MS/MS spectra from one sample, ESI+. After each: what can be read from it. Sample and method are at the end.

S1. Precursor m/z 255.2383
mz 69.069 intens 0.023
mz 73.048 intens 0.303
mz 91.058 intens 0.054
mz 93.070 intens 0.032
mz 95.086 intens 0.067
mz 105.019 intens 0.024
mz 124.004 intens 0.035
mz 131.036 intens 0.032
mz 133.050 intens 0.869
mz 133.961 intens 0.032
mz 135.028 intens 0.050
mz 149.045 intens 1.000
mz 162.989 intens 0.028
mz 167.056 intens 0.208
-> Reads as siloxane background ion. Retention time: 6.9 min.

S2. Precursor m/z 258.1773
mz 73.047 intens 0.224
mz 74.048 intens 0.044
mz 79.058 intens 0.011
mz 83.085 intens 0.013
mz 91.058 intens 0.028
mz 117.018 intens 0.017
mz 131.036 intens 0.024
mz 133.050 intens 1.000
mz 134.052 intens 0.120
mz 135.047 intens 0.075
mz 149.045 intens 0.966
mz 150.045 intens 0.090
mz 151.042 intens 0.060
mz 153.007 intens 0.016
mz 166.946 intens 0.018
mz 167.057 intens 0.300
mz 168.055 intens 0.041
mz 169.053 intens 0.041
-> Reads as siloxane background ion. Retention time: 7.0 min.

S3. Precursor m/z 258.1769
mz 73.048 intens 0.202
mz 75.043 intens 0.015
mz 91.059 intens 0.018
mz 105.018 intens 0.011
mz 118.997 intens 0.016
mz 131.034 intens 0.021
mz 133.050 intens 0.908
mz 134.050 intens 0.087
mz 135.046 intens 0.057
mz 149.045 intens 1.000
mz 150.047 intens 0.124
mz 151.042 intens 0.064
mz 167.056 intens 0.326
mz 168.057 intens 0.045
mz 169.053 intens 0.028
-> Reads as siloxane background ion. Retention time: 7.0 min.

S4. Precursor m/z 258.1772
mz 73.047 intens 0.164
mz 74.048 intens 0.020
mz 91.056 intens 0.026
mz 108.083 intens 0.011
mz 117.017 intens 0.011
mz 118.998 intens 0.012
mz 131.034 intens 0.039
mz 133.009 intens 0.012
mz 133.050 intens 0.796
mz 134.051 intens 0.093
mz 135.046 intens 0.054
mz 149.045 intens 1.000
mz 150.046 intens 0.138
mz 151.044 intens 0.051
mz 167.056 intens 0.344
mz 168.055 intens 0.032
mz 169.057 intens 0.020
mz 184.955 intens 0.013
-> Reads as siloxane background ion. Retention time: 7.5 min.

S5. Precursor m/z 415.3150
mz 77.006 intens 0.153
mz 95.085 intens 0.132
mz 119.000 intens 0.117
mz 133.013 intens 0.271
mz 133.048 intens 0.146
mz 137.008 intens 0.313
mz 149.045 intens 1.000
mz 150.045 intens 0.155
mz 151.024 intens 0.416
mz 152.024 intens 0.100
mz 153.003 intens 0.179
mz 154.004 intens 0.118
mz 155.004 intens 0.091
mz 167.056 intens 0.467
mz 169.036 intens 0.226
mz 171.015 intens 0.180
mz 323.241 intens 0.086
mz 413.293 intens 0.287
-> Reads as siloxane background ion. Retention time: 7.7 min.

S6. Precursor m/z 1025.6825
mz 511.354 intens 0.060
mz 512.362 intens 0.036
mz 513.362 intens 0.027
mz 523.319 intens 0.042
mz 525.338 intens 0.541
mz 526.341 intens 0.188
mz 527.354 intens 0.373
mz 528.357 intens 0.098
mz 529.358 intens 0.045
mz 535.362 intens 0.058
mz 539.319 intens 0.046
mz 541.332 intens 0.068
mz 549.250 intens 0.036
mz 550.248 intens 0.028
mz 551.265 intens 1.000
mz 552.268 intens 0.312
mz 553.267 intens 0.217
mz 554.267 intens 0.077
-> Tentative composition C56H97O16+. Another ion of the same compound would help confirm this. Much of the strong signal is not assigned to this ion. Retention time: 7.9 min.

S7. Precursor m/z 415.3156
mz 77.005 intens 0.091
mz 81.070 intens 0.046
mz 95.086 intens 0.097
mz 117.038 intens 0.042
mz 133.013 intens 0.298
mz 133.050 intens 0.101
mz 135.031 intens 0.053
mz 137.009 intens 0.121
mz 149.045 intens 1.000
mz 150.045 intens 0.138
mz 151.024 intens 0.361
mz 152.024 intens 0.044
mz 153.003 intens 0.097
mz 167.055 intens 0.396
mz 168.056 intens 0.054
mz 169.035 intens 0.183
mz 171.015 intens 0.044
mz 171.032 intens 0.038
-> Reads as siloxane background ion. Retention time: 8.2 min.

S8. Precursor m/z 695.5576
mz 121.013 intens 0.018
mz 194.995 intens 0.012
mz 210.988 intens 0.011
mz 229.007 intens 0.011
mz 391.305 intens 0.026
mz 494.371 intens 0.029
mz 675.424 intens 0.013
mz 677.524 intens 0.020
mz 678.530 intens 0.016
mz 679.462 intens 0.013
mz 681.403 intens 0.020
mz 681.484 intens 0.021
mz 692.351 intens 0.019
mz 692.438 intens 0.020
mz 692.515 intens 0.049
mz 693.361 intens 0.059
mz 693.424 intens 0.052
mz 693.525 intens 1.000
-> Reads as inorganic or metal-containing ion. Retention time: 8.2 min.

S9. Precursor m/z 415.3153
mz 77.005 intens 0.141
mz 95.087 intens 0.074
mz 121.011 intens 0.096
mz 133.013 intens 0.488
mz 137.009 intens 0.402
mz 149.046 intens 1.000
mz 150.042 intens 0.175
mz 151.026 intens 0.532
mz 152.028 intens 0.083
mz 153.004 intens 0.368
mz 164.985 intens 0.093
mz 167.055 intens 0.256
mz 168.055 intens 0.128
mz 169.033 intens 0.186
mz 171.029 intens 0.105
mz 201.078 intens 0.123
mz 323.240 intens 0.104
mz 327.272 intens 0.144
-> Reads as siloxane background ion. Retention time: 8.4 min.

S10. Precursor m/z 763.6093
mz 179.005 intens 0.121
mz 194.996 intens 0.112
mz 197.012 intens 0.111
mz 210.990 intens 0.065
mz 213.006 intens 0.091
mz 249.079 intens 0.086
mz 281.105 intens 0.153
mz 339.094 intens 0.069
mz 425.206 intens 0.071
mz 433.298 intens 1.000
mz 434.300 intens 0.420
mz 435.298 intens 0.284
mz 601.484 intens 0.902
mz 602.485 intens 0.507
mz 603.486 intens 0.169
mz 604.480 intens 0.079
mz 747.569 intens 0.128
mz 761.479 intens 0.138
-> Tentative composition C44H84NaO8+. A better scan would help confirm this. Retention time: 8.9 min.
Peak assignments: 435.298: C22H43O8+ | 601.484: C36H66NaO5+ (C8H18O3 lost) | 747.569: C43H80NaO8+ (CH4 lost)
Candidates for C22H42O4 [2M+Na]+, with the chance of each: Di(2-ethylhexyl) adipate, CCCCC(CC)COC(=O)CCCCC(=O)OCC(CC)CCCC, p=30% | Dioctyl adipate, CCCCCCCCOC(=O)CCCCC(=O)OCCCCCCCC, p=7% | not listed, p=63%

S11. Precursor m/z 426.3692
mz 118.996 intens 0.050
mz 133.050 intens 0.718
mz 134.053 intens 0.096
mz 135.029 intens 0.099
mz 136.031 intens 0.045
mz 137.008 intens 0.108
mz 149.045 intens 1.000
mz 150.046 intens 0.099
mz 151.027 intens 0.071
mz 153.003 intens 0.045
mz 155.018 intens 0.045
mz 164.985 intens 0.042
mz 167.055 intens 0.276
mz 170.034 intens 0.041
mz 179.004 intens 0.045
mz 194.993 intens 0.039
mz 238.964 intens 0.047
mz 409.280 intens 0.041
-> Reads as siloxane background ion. Retention time: 9.0 min.

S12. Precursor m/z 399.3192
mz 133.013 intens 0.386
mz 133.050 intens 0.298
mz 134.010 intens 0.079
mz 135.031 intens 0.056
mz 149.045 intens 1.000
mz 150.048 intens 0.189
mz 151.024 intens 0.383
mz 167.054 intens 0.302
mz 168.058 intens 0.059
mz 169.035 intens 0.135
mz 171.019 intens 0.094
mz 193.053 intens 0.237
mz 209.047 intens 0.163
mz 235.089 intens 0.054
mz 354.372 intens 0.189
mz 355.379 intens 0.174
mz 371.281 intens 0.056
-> Reads as siloxane background ion. Retention time: 9.1 min.

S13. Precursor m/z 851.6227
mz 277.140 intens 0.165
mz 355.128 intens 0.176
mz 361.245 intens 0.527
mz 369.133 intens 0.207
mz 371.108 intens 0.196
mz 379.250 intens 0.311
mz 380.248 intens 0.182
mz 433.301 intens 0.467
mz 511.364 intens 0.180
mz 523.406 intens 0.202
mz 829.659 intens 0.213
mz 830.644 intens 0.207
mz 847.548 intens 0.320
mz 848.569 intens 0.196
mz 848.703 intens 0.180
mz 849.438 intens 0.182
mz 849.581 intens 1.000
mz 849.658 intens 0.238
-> Tentative composition C48H88N2O8P+. Another ion of the same compound would help confirm this. Retention time: 9.1 min.

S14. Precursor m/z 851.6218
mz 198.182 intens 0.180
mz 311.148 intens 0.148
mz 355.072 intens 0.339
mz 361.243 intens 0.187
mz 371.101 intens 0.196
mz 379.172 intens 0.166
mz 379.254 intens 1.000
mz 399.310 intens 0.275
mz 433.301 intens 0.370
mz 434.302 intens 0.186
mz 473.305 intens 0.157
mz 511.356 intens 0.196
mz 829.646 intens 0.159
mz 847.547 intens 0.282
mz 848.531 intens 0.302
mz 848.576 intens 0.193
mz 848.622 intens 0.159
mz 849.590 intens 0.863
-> Tentative composition C48H88N2O8P+. Another ion of the same compound would help confirm this. Retention time: 9.1 min.

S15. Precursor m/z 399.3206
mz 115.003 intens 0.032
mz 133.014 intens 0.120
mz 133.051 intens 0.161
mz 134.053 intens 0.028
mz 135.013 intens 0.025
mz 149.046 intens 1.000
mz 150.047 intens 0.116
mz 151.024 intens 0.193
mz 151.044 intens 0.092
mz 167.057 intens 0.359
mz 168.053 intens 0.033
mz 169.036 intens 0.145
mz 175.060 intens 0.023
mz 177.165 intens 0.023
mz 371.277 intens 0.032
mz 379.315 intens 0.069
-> Reads as siloxane background ion. Retention time: 9.3 min.

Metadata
Acquired on: maXis
Run type: blank
Data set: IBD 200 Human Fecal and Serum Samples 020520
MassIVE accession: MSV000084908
